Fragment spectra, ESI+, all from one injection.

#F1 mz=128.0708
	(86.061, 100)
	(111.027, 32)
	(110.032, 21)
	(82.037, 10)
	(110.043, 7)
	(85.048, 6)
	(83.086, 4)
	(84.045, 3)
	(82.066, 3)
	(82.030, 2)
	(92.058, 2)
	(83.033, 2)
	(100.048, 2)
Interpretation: Ion formula C6H10NO2+; adduct and structure open. This scan alone may not settle the call. Confidence 0.97. Retention time: 185 s.
Peaks:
  86.061: C4H8NO+

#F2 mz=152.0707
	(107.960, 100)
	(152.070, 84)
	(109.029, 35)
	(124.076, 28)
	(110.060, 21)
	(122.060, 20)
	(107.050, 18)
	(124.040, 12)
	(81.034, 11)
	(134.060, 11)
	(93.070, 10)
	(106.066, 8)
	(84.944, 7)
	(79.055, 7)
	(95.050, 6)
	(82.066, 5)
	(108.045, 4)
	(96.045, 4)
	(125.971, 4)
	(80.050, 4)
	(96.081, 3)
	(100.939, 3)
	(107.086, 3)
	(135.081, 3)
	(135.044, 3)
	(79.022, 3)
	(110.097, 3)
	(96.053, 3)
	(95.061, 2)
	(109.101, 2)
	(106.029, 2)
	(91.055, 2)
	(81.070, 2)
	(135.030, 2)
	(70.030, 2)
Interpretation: Ion formula C8H10NO2+; adduct and structure open. Confidence 1.00. Retention time: 189 s.
Peaks:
  152.070: C8H10NO2+ precursor
  134.060: C8H8NO+
  124.076: C7H10NO+
  124.040: C6H6NO2+
  122.060: C7H8NO+
  110.060: C6H8NO+
  109.029: C6H5O2+
  108.045: C6H6NO+
  107.050: C7H7O+
  106.066: C7H8N+
  96.045: C5H6NO+
  95.050: C6H7O+
  93.070: C7H9+
  82.066: C5H8N+
  81.034: C5H5O+
  79.055: C6H7+

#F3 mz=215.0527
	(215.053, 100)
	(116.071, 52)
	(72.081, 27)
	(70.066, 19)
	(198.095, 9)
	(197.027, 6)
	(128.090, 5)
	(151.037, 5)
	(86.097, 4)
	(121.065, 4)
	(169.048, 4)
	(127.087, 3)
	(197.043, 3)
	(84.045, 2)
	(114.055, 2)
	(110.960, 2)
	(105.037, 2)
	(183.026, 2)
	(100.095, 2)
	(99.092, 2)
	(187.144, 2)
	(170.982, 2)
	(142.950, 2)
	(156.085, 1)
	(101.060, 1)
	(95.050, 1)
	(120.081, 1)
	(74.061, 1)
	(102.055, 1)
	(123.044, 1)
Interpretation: Formula: undetermined. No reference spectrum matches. Retention time: 196 s.

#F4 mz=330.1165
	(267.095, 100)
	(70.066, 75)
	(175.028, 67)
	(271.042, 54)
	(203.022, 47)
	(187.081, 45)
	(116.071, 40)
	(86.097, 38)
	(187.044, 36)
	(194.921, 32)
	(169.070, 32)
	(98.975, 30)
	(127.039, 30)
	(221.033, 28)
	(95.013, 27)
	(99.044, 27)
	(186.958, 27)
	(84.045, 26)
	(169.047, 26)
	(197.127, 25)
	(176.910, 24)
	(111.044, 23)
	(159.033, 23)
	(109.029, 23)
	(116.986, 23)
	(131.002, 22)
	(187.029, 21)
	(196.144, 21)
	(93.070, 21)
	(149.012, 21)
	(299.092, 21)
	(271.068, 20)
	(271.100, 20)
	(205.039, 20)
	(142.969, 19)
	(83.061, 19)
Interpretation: Tentative composition C12H21NNaO8+. This scan alone may not settle the call. Confidence 0.69. Retention time: 188 s.
Candidates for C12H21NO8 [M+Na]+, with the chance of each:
  0.31 COC1OC(CO)C(O)C(OC(C)C(=O)O)C1NC(C)=O
  0.69 other
Peaks:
  187.044: C4H11O8+
  169.070: C5H13O6+
  169.047: C6H10NaO4+
  159.033: C9H5NO2+•
  127.039: C6H7O3+
  116.071: C5H10NO2+
  111.044: C6H7O2+
  109.029: C6H5O2+
  99.044: C5H7O2+
  95.013: C5H3O2+
  93.070: C7H9+
  86.097: C5H12N+
  84.045: C4H6NO+
  70.066: C4H8N+

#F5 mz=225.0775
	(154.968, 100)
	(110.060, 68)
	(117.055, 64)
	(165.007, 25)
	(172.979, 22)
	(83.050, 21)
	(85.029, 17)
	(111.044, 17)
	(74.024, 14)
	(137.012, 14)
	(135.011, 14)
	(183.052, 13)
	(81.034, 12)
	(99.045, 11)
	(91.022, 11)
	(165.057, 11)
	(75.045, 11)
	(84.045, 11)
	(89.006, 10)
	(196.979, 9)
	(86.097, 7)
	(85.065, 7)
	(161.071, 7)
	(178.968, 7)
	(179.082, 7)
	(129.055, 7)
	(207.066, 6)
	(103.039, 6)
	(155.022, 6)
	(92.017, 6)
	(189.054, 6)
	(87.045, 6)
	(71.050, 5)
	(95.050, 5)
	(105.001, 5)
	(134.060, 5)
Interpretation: Precursor loses C2H4O2 to 165.057. Small ions: 129.055 C6H9O3+, 117.055 C5H9O3+, 111.044 C6H7O2+, 110.060 C6H8NO+, 103.039 C4H7O3+, 99.045 C5H7O2+, 95.050 C6H7O+, 86.097 C5H12N+, 85.065 C5H9O+, 85.029 C4H5O2+, 84.045 C4H6NO+, 83.050 C5H7O+, 81.034 C5H5O+. Formula: undetermined. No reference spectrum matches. Retention time: 191 s.

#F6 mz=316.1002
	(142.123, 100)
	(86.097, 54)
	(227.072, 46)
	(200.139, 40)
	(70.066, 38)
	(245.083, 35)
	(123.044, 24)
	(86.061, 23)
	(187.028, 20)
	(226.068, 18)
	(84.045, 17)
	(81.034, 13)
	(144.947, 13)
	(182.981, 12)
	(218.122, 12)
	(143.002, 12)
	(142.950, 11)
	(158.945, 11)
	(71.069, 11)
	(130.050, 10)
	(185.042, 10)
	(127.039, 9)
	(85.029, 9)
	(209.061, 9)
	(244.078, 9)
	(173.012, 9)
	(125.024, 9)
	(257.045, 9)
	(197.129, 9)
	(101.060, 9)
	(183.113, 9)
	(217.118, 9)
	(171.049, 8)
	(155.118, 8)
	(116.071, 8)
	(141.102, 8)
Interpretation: [M+Na]+ of C11H19NO8; probably N-Acetylmuramic Acid, CC(=O)NC1C(O)OC(CO)C(O)C1OC(C)C(=O)O or a near isomer. This scan alone may not settle the call. Confidence 0.71. Retention time: 197 s.
Candidates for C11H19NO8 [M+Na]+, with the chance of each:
  0.40 N-Acetylmuramic Acid, CC(=O)NC1C(O)OC(CO)C(O)C1OC(C)C(=O)O
  0.60 other
Peaks:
  226.068: C8H13NNaO5+
  185.042: C6H10NaO5+
  142.123: C8H16NO+
  130.050: C5H8NO3+
  127.039: C6H7O3+
  125.024: C6H5O3+
  123.044: C7H7O2+
  116.071: C5H10NO2+
  101.060: C5H9O2+
  86.097: C5H12N+
  86.061: C4H8NO+
  85.029: C4H5O2+
  84.045: C4H6NO+
  81.034: C5H5O+
  70.066: C4H8N+

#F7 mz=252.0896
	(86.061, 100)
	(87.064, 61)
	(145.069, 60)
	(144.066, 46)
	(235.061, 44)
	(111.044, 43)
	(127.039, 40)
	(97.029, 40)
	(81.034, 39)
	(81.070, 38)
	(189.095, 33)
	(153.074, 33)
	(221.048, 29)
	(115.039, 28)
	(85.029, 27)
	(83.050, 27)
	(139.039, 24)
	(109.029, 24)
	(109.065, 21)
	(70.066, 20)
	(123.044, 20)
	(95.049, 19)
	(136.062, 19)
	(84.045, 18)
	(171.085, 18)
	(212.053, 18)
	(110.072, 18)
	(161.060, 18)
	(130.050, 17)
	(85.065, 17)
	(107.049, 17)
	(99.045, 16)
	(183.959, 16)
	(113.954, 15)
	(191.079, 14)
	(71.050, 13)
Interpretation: Precursor loses CH5N to 221.048. Small ions: 144.066 C6H10NO3+, 136.062 C5H6N5+, 130.050 C5H8NO3+, 115.039 C5H7O3+, 110.072 C5H8N3+, 109.065 C7H9O+, 107.049 C7H7O+, 99.045 C5H7O2+, 95.049 C6H7O+, 86.061 C4H8NO+, 85.065 C5H9O+, 85.029 C4H5O2+, 84.045 C4H6NO+, 83.050 C5H7O+, 81.070 C6H9+, 81.034 C5H5O+. Commonly read as 136.062 (protonated adenine), 110.072 (histidine immonium), 84.045 (glutamate or glutamine fragment), though other structures fit. Formula: undetermined. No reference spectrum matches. Retention time: 198 s.

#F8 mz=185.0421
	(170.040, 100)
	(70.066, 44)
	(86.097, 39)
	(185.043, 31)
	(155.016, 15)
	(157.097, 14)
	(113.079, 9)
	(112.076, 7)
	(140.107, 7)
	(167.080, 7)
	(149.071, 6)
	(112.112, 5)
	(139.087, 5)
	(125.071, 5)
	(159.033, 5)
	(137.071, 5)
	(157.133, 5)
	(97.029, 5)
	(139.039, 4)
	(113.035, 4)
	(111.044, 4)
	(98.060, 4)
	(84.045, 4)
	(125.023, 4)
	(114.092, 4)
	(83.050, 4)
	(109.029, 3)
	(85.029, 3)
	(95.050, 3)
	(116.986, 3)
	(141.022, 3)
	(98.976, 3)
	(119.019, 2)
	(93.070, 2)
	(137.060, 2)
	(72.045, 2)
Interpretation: Formula: undetermined. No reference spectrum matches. Retention time: 186 s.

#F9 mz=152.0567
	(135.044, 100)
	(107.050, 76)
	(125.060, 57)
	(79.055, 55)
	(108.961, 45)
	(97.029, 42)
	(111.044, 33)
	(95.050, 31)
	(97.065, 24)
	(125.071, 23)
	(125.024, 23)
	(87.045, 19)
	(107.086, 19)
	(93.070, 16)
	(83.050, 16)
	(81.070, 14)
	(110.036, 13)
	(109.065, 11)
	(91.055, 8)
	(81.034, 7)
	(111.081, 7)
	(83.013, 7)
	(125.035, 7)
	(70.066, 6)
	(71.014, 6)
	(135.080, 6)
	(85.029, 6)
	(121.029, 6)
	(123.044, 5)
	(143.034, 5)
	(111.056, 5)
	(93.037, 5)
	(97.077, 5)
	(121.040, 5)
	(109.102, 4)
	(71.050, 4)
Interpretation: Tentative composition C5H6N5O+. This scan alone may not settle the call. Some main peaks are unassigned, so the spectrum may be mixed. Retention time: 197 s.

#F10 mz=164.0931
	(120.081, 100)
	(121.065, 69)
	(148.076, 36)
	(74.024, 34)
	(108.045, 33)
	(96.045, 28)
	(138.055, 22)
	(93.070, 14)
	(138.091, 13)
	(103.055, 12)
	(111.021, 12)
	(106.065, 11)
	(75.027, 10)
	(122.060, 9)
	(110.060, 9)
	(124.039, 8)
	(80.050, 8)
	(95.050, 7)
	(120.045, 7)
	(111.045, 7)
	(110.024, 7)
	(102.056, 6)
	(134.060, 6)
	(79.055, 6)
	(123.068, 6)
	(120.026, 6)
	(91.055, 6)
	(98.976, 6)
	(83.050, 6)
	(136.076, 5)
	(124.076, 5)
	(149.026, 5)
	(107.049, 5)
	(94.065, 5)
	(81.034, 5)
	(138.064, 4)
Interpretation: Small ions: 148.076 C9H10NO+, 136.076 C8H10NO+, 134.060 C8H8NO+, 124.076 C7H10NO+, 122.060 C7H8NO+, 121.065 C8H9O+, 120.081 C8H10N+, 110.060 C6H8NO+, 108.045 C6H6NO+, 106.065 C7H8N+, 103.055 C8H7+, 102.056 C4H8NO2+, 96.045 C5H6NO+, 95.050 C6H7O+, 93.070 C7H9+. Commonly read as 120.081 (phenylalanine immonium), though other structures fit. Formula: undetermined. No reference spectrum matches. Retention time: 190 s.

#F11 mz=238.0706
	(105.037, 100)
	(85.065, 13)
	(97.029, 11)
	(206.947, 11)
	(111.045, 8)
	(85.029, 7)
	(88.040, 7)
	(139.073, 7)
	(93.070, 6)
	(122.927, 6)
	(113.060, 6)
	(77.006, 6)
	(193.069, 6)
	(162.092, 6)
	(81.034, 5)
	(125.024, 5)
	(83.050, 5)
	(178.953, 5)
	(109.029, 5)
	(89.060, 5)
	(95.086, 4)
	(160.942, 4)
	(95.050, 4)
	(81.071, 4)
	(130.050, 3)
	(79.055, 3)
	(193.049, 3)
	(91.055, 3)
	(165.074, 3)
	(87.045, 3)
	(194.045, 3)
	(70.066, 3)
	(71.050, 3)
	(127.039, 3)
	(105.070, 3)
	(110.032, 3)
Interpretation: Tentative composition C11H12NO5+. This scan alone may not settle the call. Some main peaks are unassigned, so the spectrum may be mixed. Retention time: 193 s.

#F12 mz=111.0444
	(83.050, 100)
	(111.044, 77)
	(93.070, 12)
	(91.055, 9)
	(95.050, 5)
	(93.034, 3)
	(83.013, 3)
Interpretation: Likely formula C6H6O2 ([M+H]+, ion C6H7O2+). Confidence 0.87. Retention time: 188 s.
Candidates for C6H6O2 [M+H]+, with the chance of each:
  0.09 Resorcinol, Oc1cccc(O)c1
  0.08 Catechol, Oc1ccccc1O
  0.07 Hydroquinone, Oc1ccc(O)cc1
  0.76 other
Peaks:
  111.044: C6H7O2+ precursor
  83.050: C5H7O+

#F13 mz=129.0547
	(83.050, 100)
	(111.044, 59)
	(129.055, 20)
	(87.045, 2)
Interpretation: Likely formula C6H8O3 ([M+H]+, ion C6H9O3+). Confidence 0.82. Retention time: 187 s.
Peaks:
  129.055: C6H9O3+ precursor
  111.044: C6H7O2+
  83.050: C5H7O+

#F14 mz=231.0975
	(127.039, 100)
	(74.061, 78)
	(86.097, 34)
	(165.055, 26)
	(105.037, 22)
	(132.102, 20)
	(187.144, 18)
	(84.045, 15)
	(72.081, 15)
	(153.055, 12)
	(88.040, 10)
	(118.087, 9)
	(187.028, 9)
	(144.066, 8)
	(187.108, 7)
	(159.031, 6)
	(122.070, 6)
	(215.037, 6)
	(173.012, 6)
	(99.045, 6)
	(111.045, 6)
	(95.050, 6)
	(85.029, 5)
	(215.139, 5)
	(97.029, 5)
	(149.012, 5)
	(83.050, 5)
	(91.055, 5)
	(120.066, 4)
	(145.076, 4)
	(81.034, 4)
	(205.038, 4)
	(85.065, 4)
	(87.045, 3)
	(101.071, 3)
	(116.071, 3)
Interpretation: Tentative composition C9H15N2O5+. Confidence 0.62. Retention time: 195 s.
Peaks:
  187.108: C8H15N2O3+
  153.055: C8H9O3+
  144.066: C6H10NO3+
  132.102: C6H14NO2+
  127.039: C6H7O3+
  120.066: C4H10NO3+
  118.087: C5H12NO2+
  111.045: C6H7O2+
  99.045: C5H7O2+
  97.029: C5H5O2+
  95.050: C6H7O+
  91.055: C7H7+
  88.040: C3H6NO2+
  86.097: C5H12N+
  85.065: C5H9O+
  85.029: C4H5O2+
  84.045: C4H6NO+
  83.050: C5H7O+
  81.034: C5H5O+
  74.061: C3H8NO+
  72.081: C4H10N+

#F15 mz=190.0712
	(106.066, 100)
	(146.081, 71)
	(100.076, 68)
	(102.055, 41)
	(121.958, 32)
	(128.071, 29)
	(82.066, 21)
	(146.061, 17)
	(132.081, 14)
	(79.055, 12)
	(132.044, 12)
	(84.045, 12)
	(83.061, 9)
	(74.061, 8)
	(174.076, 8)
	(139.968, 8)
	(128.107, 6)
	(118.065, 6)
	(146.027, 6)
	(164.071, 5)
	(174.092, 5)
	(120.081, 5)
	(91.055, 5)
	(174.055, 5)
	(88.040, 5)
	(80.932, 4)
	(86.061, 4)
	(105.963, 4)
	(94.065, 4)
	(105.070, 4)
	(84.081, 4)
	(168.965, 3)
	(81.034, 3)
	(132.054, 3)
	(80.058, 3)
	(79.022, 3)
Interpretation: Likely formula C7H11NO5 ([M+H]+, ion C7H12NO5+). Confidence 0.95. Retention time: 191 s.
Peaks:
  146.081: C6H12NO3+
  128.071: C6H10NO2+
  102.055: C4H8NO2+
  100.076: C5H10NO+
  88.040: C3H6NO2+
  86.061: C4H8NO+
  84.045: C4H6NO+
  82.066: C5H8N+
  79.055: C6H7+
  74.061: C3H8NO+

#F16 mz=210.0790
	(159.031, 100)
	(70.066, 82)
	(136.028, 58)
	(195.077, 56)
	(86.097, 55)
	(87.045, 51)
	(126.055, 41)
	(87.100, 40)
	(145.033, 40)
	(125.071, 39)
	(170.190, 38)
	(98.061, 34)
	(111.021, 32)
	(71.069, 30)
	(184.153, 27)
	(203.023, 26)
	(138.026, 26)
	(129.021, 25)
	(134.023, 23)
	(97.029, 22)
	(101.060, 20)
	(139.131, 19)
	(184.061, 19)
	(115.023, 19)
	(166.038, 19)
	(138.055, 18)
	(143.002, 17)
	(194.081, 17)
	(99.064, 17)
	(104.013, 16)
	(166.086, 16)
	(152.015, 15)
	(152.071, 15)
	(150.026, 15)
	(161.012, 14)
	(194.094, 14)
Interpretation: Ion formula C7H16NO4S+; adduct and structure open. This scan alone may not settle the call. Some main peaks are unassigned, so the spectrum may be mixed. Retention time: 194 s.

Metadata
Species named by the depositors: Streptomyces
Acquired on: Q Exactive
Sample metadata: genotype: wild type; extract: methanol
Project: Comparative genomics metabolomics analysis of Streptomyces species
